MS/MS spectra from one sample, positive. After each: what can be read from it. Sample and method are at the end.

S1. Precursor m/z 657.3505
84.0815: 3.5 = C5H10N+
98.0973: 4.9 = C6H12N+
100.0762: 2.7
107.0496: 2.1
112.1124: 14.0 = C7H14N+
119.0498: 5.3 = C8H7O+
129.1389: 8.7 = C7H17N2+
142.0680: 1.9
147.0443: 78.1 = C9H7O2+
155.1188: 6.5 = C8H15N2O+
203.1174: 8.4
204.1023: 25.5 = C12H14NO2+
275.1759: 9.8 = C16H23N2O2+
309.2985: 3.4
437.2307: 5.4 = C22H33N2O7+
449.5275: 1.7
522.2842: 6.2
537.2906: 9.3
657.3503: 100.0 = precursor
Best ion formula, uncertain: C34H49N4O9+. (p = 0.74). tR 3.0 min.
Possible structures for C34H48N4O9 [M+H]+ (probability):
- O=C1CC(c2ccc(O)cc2)NCCCNCCCCN(C(=O)C=Cc2ccc(OC3OC(CO)C(O)C(O)C3O)cc2)CCCN1 (in silico): 11%
- O=C1CC(c2ccc(OC3OC(CO)C(O)C(O)C3O)cc2)NCCCNCCCCN(C(=O)C=Cc2ccc(O)cc2)CCCN1 (in silico): 3%
- not listed: 86%

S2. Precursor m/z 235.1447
89.1080: 9.3 = C4H13N2+ from *NCCCCN
119.0495: 3.3
147.0443: 100.0 = C9H7O2+ coumaroyl acylium
218.1178: 20.0 = C13H16NO2+ (loss of NH3)
235.1445: 28.4 = precursor
[M+H]+ of C13H18N2O2, probably Coumaroyl putrescin, NCCCCNC(=O)C=Cc1ccc(O)cc1. Class: Cinnamic acids and derivatives. (p = 0.89). tR 2.8 min.
Possible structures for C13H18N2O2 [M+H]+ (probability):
- Coumaroyl putrescin, NCCCCNC(=O)C=Cc1ccc(O)cc1: 89%
- not listed: 11%

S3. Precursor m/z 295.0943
84.0814: 1.9
86.0971: 8.0
90.9774: 29.1
91.0548: 3.1 = C7H7+
108.0560: 6.7 = C5H6N3+
119.0495: 5.0 = C8H7O+
120.0448: 65.6 = C7H6NO+
121.0647: 2.1
136.0760: 76.3
147.0442: 2.4
158.9640: 11.2
175.0387: 4.5
176.0570: 77.9 = C7H6N5O+
198.0616: 1.7
207.0652: 14.3
226.9510: 1.7
295.0938: 100.0 = precursor
Composition C14H11N6O2+; not identified further. Class: Pteridines and derivatives. (p = 0.97). tR 3.3 min.
Possible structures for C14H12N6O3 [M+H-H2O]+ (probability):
- Pteroic acid, Nc1nc(O)c2nc(CNc3ccc(C(=O)O)cc3)cnc2n1: 30%
- not listed: 70%

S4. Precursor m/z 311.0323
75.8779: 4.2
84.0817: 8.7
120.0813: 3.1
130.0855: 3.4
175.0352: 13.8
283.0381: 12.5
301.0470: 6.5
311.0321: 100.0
Losses from the precursor: CO to 283.0381. Low-mass fragments fit 120.0813 C8H10N+, 84.0817 C5H10N+. No confident formula. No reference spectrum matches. tR 2.5 min.

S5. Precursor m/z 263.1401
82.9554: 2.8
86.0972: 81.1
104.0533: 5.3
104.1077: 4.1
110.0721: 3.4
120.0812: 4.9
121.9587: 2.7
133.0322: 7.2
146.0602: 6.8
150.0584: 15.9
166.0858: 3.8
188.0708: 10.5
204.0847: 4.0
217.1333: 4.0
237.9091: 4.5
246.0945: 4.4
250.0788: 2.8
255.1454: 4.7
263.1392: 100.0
Candidate ion formulas, none certain: C14H19N2O3+ (45% of fragment height). Under C14H19N2O3+: fragment formulas: 217.1333 C13H17N2O+, 188.0708 C11H10NO2+, 146.0602 C9H8NO+, 120.0812 C8H10N+, 104.1077 C5H14NO+, 86.0972 C5H12N+. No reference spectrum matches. tR 2.6 min.

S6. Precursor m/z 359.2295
86.0972: 100.0 = C5H12N+
133.0610: 2.0
171.1130: 3.2
199.1808: 53.8 = C11H23N2O+
227.1757: 18.7 = C12H23N2O2+
246.1451: 4.5 = C10H20N3O4+
[M+H]+ of C16H30N4O5; a weak lead is Ile-Leu-Asn, CCC(C)C(N)C(=O)NC(CC(C)C)C(=O)NC(CC(N)=O)C(=O)O or something close to it. Class: Polypeptides. (p = 0.51). tR 2.5 min.
Possible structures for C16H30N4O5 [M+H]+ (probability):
- Ile-Leu-Asn, CCC(C)C(N)C(=O)NC(CC(C)C)C(=O)NC(CC(N)=O)C(=O)O: 11%
- Leu-Leu-Asn, CC(C)CC(N)C(=O)NC(CC(C)C)C(=O)NC(CC(N)=O)C(=O)O: 6%
- Leu-Ile-Asn, CCC(C)C(NC(=O)C(N)CC(C)C)C(=O)NC(CC(N)=O)C(=O)O: 5%
- Ile-Ile-Asn, CCC(C)C(N)C(=O)NC(C(=O)NC(CC(N)=O)C(=O)O)C(C)CC: 5%
- not listed: 73%

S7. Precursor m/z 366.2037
84.0814: 3.0
86.0972: 100.0 = C5H12N+
110.0719: 2.2
120.0812: 7.4 = C8H10N+
129.1026: 3.0
136.0760: 11.0 = C8H10NO+
147.0443: 2.4
157.1339: 55.8 = C8H17N2O+
165.0551: 9.8 = C9H9O3+
182.0815: 27.2 = C9H12NO3+
185.1289: 33.5 = C9H17N2O2+
207.1138: 2.3
233.1645: 4.2
253.1189: 12.0 = C12H17N2O4+
[M+H]+ of C18H27N3O5; a weak lead is Ala-Ile-Tyr, CCC(C)C(NC(=O)C(C)N)C(=O)NC(Cc1ccc(O)cc1)C(=O)O or something close to it. Class: Polypeptides. (p = 0.52). tR 3.3 min.
Possible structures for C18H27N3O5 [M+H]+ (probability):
- Ile-Ala-Tyr, CCC(C)C(N)C(=O)NC(C)C(=O)NC(Cc1ccc(O)cc1)C(=O)O: 17%
- Ala-Ile-Tyr, CCC(C)C(NC(=O)C(C)N)C(=O)NC(Cc1ccc(O)cc1)C(=O)O: 10%
- Leu-Ala-Tyr, CC(C)CC(N)C(=O)NC(C)C(=O)NC(Cc1ccc(O)cc1)C(=O)O: 6%
- not listed: 67%

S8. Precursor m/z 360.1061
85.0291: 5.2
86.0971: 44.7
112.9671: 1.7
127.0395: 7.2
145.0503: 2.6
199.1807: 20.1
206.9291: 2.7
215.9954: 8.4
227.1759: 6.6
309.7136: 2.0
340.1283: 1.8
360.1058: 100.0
Low-mass fragments fit 127.0395 C6H7O3+, 86.0971 C5H12N+, 85.0291 C4H5O2+. No confident formula. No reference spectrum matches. tR 2.7 min.

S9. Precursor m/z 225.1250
84.0815: 13.6 = C5H10N+
130.0866: 7.3 = C6H12NO2+ (loss of C5H5NO)
134.0967: 88.5 = C9H12N+ (loss of C2H5NO3)
161.1076: 100.0 = C10H13N2+ (loss of CH2O2 + H2O)
179.1183: 9.0 = C10H15N2O+ (loss of CH2O2)
197.1288: 22.1 = C10H17N2O2+ (loss of CO)
225.1239: 10.4 = precursor
Tentatively 2-amino-6-(2-formylpyrrol-1-yl)hexanoic acid, NC(CCCCn1cccc1C=O)C(=O)O (C11H16N2O3, [M+H]+). Class: Carboxylic acids and derivatives. (p = 0.53). tR 2.8 min.
Possible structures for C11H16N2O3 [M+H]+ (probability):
- 2-amino-6-(2-formylpyrrol-1-yl)hexanoic acid, NC(CCCCn1cccc1C=O)C(=O)O: 53%
- not listed: 47%

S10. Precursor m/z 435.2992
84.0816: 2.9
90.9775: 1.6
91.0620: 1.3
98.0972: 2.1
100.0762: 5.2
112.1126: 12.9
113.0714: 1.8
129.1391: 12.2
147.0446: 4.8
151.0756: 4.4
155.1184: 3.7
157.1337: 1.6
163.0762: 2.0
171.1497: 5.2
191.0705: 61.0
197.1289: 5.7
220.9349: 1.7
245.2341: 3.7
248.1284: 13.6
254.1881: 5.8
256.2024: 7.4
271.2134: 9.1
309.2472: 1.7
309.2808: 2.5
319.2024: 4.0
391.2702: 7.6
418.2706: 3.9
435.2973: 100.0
Candidate ion formulas, none certain: C23H39N4O4+ (100% of fragment height). The first would be C23H38N4O4 as [M+H]+. Under C23H39N4O4+: fragments: 418.2706 C23H36N3O4+, 391.2702 C21H35N4O3+, 319.2024 C18H27N2O3+, 309.2808 C20H37O2+, 271.2134 C13H27N4O2+, 256.2024 C13H26N3O2+, 254.1881 C13H24N3O2+, 248.1284 C14H18NO3+, 245.2341 C12H29N4O+, 197.1289 C10H17N2O2+, 191.0705 C11H11O3+, 171.1497 C9H19N2O+, 155.1184 C8H15N2O+, 151.0756 C9H11O2+, 147.0446 C9H7O2+, 129.1391 C7H17N2+, 112.1126 C7H14N+, 100.0762 C5H10NO+, 84.0816 C5H10N+. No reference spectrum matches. tR 2.8 min.

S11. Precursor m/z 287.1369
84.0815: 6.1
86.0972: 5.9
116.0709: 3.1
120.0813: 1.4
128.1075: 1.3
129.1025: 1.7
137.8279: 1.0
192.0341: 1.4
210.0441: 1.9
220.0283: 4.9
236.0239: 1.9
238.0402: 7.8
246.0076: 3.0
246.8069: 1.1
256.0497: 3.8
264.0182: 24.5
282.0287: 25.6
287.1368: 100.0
Composition C14H20N2NaO3+; not identified further. This ion alone may not settle the call. tR 3.1 min.

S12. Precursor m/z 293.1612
112.0874: 9.4 = C5H10N3+
113.0715: 5.6 = C5H9N2O+
119.0496: 4.1 = C8H7O+
129.1138: 11.7 = C5H13N4+
130.0978: 3.7
144.0811: 6.0 = C10H10N+
147.0443: 100.0 = C9H7O2+
147.1241: 3.1
204.1023: 3.7
216.1023: 8.3 = C13H14NO2+ (loss of CH7N3O)
233.1291: 2.4
257.1400: 2.5
259.1077: 4.7
275.1508: 24.8 = C14H19N4O2+ (loss of H2O)
276.1343: 4.8 = C14H18N3O3+ (loss of NH3)
293.1611: 67.0 = precursor
[M+H]+ of C14H20N4O3; a weak lead is N=C(N)NCC(O)CCNC(=O)C=Cc1ccc(O)cc1 or something close to it. (p = 0.51). tR 3.1 min.
Possible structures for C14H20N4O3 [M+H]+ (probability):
- N=C(N)NCC(O)CCNC(=O)C=Cc1ccc(O)cc1: 34%
- NC(N)=NCCC(O)CNC(=O)C=Cc1ccc(O)cc1: 16%
- not listed: 50%

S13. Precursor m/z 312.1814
87.0448: 41.3 = C4H7O2+
167.0706: 100.0 = C9H11O3+
253.1073: 20.1 = C13H17O5+ (loss of C3H9N)
312.1811: 41.4 = precursor
Likely formula C16H26NO5 ([M]+, ion C16H26NO5+). (p = 0.75). tR 3.4 min.

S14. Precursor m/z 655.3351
84.0815: 2.4 = C5H10N+
91.0548: 2.1 = C7H7+
95.0491: 2.0 = C6H7O+
98.0969: 3.5 = C6H12N+
100.0764: 3.2 = C5H10NO+
112.1130: 4.5 = C7H14N+
119.0496: 5.5 = C8H7O+
120.0580: 4.9 = C8H8O+•
155.1180: 14.1 = C8H15N2O+
214.1947: 2.2
229.2035: 6.7 = C11H25N4O+
251.0706: 4.4 = C16H11O3+
253.0872: 3.0 = C16H13O3+
265.0862: 45.1 = C17H13O3+
265.1123: 3.7
269.0844: 2.3
309.2736: 2.6
322.1441: 2.2 = C20H20NO3+
419.1976: 2.9 = C25H27N2O4+
446.6750: 2.1
464.2554: 5.0 = C27H34N3O4+
476.2538: 2.3
493.2830: 17.5 = C28H37N4O4+
655.3345: 100.0 = precursor
Likely formula C34H46N4O9 ([M+H]+, ion C34H47N4O9+). (p = 0.88). tR 3.1 min.

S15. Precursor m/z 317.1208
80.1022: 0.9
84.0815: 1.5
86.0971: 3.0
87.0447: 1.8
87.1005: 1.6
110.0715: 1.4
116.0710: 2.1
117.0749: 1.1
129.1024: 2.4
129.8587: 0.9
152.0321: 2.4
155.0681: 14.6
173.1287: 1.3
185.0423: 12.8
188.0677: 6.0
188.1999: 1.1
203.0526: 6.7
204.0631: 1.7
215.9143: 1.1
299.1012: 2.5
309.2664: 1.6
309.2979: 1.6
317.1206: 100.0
Losses from the precursor: C6H10O5 to 155.0681. Low-mass fragments fit 116.0710 C5H10NO2+, 110.0715 C5H8N3+, 87.0447 C4H7O2+, 86.0971 C5H12N+, 84.0815 C5H10N+. No confident formula. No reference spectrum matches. tR 2.9 min.

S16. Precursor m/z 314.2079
116.0710: 100.0 = C5H10NO2+
171.1494: 60.2 = C9H19N2O+
199.1445: 24.0 = C10H19N2O2+
215.1396: 2.9
273.1212: 3.8
[M+H]+ of C15H27N3O4; a weak lead is Val-Val-Pro, CC(C)C(N)C(=O)NC(C(=O)N1CCCC1C(=O)O)C(C)C or something close to it. Class: Carboxylic acids and derivatives. (p = 0.68). tR 2.6 min.
Possible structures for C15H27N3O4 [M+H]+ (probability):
- Val-Val-Pro, CC(C)C(N)C(=O)NC(C(=O)N1CCCC1C(=O)O)C(C)C: 68%
- not listed: 32%

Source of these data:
Organism: Mus musculus
Instrument: Q Exactive
Preparation in this study: Fecal samples extracted with methanol-water (4:1) with sulfadimethoxine internal standard; reverse-phase C18 LC-MS on Q Exactive, positive electrospray.
Method: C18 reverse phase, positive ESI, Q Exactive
Material: feces
Extract: methanol-water (4:1)
Health: healthy
Title: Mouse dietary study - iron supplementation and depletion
